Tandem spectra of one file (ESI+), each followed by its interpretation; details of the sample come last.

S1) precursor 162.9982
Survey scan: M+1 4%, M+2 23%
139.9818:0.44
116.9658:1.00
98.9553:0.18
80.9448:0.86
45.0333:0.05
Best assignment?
Reads as inorganic or metal-containing ion. Confidence 0.80. RT = 6.1 min Collision energy 35.

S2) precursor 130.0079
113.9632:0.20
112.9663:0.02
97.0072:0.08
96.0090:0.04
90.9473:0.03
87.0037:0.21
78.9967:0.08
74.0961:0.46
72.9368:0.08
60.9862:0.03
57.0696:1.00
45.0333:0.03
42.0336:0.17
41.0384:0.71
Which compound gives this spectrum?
Fragments with one fitting formula: 42.0336 C2H4N+. The spectrum may be mixed. RT = 6.2 min Collision energy 35.

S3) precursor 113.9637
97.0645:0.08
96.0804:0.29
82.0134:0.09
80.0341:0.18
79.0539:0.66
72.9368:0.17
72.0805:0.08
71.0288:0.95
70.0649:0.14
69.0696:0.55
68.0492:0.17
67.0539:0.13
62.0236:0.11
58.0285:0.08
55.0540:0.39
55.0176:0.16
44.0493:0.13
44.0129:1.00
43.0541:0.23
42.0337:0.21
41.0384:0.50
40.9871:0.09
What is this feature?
No confident match or formula. The spectrum may be mixed. RT = 6.1 min Collision energy 35.

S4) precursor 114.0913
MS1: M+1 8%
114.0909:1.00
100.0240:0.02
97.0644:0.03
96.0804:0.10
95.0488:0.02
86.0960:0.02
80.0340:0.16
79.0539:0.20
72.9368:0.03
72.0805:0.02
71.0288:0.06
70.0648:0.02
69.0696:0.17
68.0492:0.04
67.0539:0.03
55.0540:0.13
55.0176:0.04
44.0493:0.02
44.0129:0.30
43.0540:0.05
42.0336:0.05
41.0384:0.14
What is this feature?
Likely Caprolactam, OC1=NCCCCC1 or a close isomer (C6H11NO, [M+H]+). Confidence 0.75. RT = 6.1 min Collision energy 35.
Possible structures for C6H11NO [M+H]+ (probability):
- Caprolactam, OC1=NCCCCC1 (0.39)
- Cyclohexanone oxime, ON=C1CCCCC1 (0.09)
- something else (0.52)
Peak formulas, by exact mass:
- 41.0384 = C3H5+
- 42.0336 = C2H4N+
- 43.0540 = C3H7+
- 44.0129 = CH2NO+
- 44.0493 = C2H6N+
- 55.0176 = C3H3O+
- 55.0540 = C4H7+
- 67.0539 = C5H7+
- 68.0492 = C4H6N+
- 69.0696 = C5H9+
- 70.0648 = C4H8N+
- 72.0805 = C4H10N+
- 79.0539 = C6H7+
- 86.0960 = C5H12N+
- 96.0804 = C6H10N+
- 97.0644 = C6H9O+
- 114.0909 = C6H12NO+ (precursor)

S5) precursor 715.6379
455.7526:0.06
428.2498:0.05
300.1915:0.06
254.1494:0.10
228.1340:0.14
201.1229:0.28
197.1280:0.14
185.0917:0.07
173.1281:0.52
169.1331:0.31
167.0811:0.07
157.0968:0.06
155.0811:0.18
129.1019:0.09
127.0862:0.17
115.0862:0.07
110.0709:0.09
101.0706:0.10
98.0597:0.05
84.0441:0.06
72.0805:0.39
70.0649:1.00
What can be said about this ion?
Reads as multiply charged ion. This ion alone may not settle the call. Confidence 0.90. The spectrum may be mixed. RT = 6.2 min Collision energy 35.

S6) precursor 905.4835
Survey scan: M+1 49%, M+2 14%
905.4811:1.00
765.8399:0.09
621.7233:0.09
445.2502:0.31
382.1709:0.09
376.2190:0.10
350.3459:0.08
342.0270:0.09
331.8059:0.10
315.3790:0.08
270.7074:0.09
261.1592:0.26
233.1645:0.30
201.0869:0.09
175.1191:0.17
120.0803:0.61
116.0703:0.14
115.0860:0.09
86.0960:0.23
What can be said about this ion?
Fragments with one fitting formula: 120.0803 C8H10N+, 116.0703 C5H10NO2+, 115.0860 C5H11N2O+, 86.0960 C5H12N+. RT = 6.1 min Collision energy 35.

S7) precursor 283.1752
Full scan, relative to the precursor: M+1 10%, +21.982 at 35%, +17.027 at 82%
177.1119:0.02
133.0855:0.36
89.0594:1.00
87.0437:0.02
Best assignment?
Tentatively Hexaethylene glycol, OCCOCCOCCOCCOCCOCCO (C12H26O7, [M+H]+). Confidence 0.60. RT = 6.1 min Collision energy 35.
Possible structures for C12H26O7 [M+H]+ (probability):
- Hexaethylene glycol, OCCOCCOCCOCCOCCOCCO (0.60)
- something else (0.40)
Peak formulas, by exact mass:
- 89.0594 = C4H9O2+
- 133.0855 = C6H13O3+

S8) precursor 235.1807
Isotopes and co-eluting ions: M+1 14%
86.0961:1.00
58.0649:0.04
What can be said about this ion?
Ion C14H23N2O+, likely [M+H]+ of C14H22N2O; structure open. Confidence 0.99. RT = 6.4 min Collision energy 35.
Peak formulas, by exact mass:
- 86.0961 = C5H12N+

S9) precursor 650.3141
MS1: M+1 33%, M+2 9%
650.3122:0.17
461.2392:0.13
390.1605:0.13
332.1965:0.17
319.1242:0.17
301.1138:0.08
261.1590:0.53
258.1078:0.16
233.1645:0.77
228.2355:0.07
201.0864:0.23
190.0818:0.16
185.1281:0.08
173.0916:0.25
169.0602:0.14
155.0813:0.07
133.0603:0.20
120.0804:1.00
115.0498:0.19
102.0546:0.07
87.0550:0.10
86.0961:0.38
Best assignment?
Fragments with one fitting formula: 173.0916 C7H13N2O3+, 169.0602 C7H9N2O3+, 155.0813 C7H11N2O2+, 120.0804 C8H10N+, 115.0498 C4H7N2O2+, 102.0546 C4H8NO2+, 87.0550 C3H7N2O+, 86.0961 C5H12N+. Candidate ion formulas, none certain: C29H44N7O10+, score 0.16; C28H48N3O14+, score 0.12. RT = 6.2 min Collision energy 35.

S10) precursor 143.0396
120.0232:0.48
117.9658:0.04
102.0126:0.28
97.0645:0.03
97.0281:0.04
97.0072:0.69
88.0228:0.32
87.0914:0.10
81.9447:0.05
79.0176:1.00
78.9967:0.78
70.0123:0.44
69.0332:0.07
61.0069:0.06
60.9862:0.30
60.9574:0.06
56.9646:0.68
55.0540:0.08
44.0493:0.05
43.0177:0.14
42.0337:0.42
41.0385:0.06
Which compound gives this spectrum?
Fragments with one fitting formula: 69.0332 C4H5O+, 42.0337 C2H4N+. RT = 6.2 min Collision energy 35.

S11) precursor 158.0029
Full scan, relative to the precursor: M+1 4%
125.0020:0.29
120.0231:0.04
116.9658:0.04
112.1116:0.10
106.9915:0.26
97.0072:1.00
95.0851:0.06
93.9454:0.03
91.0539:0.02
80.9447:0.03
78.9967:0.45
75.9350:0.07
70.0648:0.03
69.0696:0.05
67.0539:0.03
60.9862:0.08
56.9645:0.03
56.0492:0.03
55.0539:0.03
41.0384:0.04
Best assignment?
No annotation. RT = 6.0 min Collision energy 35.

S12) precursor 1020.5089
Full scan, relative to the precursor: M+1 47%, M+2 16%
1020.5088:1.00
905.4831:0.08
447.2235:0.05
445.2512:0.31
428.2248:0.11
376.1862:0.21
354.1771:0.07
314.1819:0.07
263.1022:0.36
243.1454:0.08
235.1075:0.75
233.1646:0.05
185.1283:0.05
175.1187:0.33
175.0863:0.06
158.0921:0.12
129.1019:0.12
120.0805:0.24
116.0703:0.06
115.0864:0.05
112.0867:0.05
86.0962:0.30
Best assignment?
Fragments with one fitting formula: 158.0921 C6H12N3O2+, 129.1019 C6H13N2O+, 120.0805 C8H10N+, 116.0703 C5H10NO2+, 115.0864 C5H11N2O+, 112.0867 C5H10N3+, 86.0962 C5H12N+. RT = 6.4 min Collision energy 35.

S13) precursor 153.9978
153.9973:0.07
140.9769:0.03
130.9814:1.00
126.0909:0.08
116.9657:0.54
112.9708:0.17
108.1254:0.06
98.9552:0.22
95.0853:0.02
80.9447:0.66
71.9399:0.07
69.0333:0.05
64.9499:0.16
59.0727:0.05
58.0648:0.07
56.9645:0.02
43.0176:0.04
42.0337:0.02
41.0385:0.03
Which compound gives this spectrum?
Reads as inorganic or metal-containing ion. Confidence 0.80. RT = 6.1 min Collision energy 35.

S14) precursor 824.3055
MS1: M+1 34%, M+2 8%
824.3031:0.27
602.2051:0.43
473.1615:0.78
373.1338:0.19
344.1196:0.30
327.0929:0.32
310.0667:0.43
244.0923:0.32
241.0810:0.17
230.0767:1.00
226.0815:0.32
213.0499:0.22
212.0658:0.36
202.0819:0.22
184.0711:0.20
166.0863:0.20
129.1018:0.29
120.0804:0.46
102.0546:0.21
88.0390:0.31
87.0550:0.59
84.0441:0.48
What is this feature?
Fragments with one fitting formula: 129.1018 C6H13N2O+, 120.0804 C8H10N+, 102.0546 C4H8NO2+, 88.0390 C3H6NO2+, 87.0550 C3H7N2O+, 84.0441 C4H6NO+. RT = 6.1 min Collision energy 35.

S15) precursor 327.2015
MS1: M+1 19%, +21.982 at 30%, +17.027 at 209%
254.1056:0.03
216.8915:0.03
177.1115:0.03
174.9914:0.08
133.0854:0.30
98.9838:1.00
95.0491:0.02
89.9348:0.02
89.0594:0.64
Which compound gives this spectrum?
The ion is C14H31O8+. Some main peaks are unassigned, so the spectrum may be mixed. RT = 6.3 min Collision energy 35.

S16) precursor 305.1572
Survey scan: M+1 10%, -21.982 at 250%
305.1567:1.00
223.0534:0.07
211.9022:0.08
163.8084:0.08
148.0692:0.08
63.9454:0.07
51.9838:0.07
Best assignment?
The ion is C12H26NaO7+. This ion alone may not settle the call. RT = 6.1 min Collision energy 35.

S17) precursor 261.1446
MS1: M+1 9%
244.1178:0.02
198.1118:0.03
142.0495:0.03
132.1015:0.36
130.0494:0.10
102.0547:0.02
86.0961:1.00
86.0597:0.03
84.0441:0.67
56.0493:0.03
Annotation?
[M+H]+ of C11H20N2O5; a weak lead is 2-[[(4S)-4-amino-4-carboxybutanoyl]amino]hexanoic acid, CCCCC(NC(=O)CCC(N)C(=O)O)C(=O)O or something close to it. Confidence 0.51. RT = 6.0 min Collision energy 35.
Possible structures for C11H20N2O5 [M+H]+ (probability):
- gamma-Glutamylleucine, CC(C)CC(NC(=O)CCC(N)C(=O)O)C(=O)O (0.30)
- gamma-Glu-Ile, CCC(C)C(NC(=O)CCC(N)C(=O)O)C(=O)O (0.15)
- 2-[[(4S)-4-amino-4-carboxybutanoyl]amino]hexanoic acid, CCCCC(NC(=O)CCC(N)C(=O)O)C(=O)O (0.08)
- something else (0.47)
Peak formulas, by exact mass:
- 84.0441 = C4H6NO+
- 86.0961 = C5H12N+
- 130.0494 = C5H8NO3+
- 132.1015 = C6H14NO2+

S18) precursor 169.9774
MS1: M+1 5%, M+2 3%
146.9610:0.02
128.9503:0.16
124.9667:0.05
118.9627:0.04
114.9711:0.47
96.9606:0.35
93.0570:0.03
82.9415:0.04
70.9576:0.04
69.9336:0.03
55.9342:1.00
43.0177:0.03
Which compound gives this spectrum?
Reads as inorganic or metal-containing ion. Confidence 0.80. RT = 6.2 min Collision energy 35.

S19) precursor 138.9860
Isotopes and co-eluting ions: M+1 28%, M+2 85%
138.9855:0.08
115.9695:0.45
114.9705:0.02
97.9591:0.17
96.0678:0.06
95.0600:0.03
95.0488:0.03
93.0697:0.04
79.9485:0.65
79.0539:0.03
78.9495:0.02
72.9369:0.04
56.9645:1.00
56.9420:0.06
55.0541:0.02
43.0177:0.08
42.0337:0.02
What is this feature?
Reads as inorganic or metal-containing ion. Confidence 0.80. RT = 6.0 min Collision energy 35.

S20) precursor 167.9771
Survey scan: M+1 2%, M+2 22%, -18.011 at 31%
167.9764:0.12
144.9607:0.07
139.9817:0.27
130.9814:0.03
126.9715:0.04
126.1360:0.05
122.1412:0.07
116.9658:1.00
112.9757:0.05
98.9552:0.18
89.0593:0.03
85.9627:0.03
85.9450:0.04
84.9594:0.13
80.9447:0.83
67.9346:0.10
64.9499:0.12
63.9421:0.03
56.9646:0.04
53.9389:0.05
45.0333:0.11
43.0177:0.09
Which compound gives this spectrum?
Reads as inorganic or metal-containing ion. Confidence 0.80. RT = 6.0 min Collision energy 35.

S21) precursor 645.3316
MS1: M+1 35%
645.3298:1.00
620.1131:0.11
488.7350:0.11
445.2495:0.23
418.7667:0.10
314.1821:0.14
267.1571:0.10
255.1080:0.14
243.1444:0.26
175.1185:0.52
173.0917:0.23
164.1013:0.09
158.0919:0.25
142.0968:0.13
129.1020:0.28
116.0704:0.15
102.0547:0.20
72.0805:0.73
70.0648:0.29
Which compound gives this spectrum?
Fragments with one fitting formula: 173.0917 C7H13N2O3+, 158.0919 C6H12N3O2+, 142.0968 C6H12N3O+, 129.1020 C6H13N2O+, 116.0704 C5H10NO2+, 102.0547 C4H8NO2+, 72.0805 C4H10N+, 70.0648 C4H8N+. Candidate ion formulas, none certain: C25H45N10O10+, score 0.20. RT = 6.1 min Collision energy 35.

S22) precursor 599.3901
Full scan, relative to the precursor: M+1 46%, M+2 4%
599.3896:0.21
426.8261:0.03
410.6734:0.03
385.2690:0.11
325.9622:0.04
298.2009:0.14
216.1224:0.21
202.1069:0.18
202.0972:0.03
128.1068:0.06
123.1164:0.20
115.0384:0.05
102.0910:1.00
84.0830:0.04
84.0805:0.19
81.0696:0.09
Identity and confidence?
Candidate ion formulas, none certain: C31H55N2O9+, score 0.84. Under C31H55N2O9+: fragments: 385.2690 C20H37N2O5+, 298.2009 C16H28NO4+, 216.1224 C10H18NO4+, 202.1069 C9H16NO4+, 128.1068 C7H14NO+, 123.1164 C9H15+, 115.0384 C5H7O3+, 102.0910 C5H12NO+, 84.0805 C5H10N+, 81.0696 C6H9+. RT = 6.2 min Collision energy 35.

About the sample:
Species: Homo sapiens
Mass spectrometer: Thermo Orbitrap Fusion Lumos Tribrid
This injection: treatment: CD19 CAR T cell therapy; time: day 28 after CAR T infusion; material: bone marrow serum; clinical group: leukemia, long-term responder to CD19 CAR T therapy; method: reversed-phase positive; sample source: Bone marrow serum
Dataset: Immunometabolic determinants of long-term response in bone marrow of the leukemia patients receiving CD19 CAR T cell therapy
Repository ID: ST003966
